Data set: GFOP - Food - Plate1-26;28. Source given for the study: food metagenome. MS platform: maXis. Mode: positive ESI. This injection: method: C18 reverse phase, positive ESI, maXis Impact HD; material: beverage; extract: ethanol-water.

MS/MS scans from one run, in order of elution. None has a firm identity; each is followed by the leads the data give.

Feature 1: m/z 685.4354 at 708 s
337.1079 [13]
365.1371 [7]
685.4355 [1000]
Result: Best ion formula, uncertain: C42H63NaO4P+. This ion alone may not settle the call.

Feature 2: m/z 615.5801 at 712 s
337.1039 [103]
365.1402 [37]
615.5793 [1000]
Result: Ion formula C38H76N2NaO2+; adduct and structure open. This ion alone may not settle the call.

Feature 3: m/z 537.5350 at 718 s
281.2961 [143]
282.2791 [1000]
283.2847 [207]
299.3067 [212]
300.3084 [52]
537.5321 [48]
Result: [M+H]+ of C34H68N2O2; a weak lead is N-[2-(hexadecanoylamino)ethyl]hexadecanamide, CCCCCCCCCCCCCCCC(=O)NCCNC(=O)CCCCCCCCCCCCCCC or something close to it. Estimated probability 0.68.
Structure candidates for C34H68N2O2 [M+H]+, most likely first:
  N-[2-(hexadecanoylamino)ethyl]hexadecanamide, CCCCCCCCCCCCCCCC(=O)NCCNC(=O)CCCCCCCCCCCCCCC (68%)
  other (32%)

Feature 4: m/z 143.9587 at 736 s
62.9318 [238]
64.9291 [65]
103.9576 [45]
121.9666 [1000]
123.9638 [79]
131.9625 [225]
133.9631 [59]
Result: Reads as inorganic or metal-containing ion. Estimated probability 0.80.

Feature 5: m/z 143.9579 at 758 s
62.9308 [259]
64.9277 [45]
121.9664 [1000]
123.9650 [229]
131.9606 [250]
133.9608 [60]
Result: Reads as inorganic or metal-containing ion. Estimated probability 0.80.

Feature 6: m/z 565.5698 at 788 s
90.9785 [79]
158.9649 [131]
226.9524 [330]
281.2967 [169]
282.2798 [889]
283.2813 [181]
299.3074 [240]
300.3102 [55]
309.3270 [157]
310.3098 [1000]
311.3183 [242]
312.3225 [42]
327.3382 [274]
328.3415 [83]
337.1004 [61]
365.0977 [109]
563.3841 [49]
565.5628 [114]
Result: Likely N-[2-(hexadecanoylamino)ethyl]octadecanamide, CCCCCCCCCCCCCCCCCC(=O)NCCNC(=O)CCCCCCCCCCCCCCC or a close isomer (C36H72N2O2, [M+H]+). Estimated probability 0.72.
Structure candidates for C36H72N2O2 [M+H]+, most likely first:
  N-[2-(hexadecanoylamino)ethyl]octadecanamide, CCCCCCCCCCCCCCCCCC(=O)NCCNC(=O)CCCCCCCCCCCCCCC (72%)
  other (28%)

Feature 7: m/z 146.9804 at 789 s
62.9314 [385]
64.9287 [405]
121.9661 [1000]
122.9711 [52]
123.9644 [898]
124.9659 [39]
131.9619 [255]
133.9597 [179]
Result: Reads as inorganic or metal-containing ion. Estimated probability 0.80.

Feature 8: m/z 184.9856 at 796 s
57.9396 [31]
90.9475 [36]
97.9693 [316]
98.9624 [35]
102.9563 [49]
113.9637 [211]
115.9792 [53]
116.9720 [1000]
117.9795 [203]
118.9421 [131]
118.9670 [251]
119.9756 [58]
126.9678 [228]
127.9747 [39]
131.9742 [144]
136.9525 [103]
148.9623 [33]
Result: Reads as inorganic or metal-containing ion. Estimated probability 0.80.

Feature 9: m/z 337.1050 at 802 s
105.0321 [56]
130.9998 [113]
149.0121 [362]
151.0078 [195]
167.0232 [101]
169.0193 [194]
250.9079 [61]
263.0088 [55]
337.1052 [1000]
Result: Best ion formula, uncertain: C18H18NaO5+. This ion alone may not settle the call.
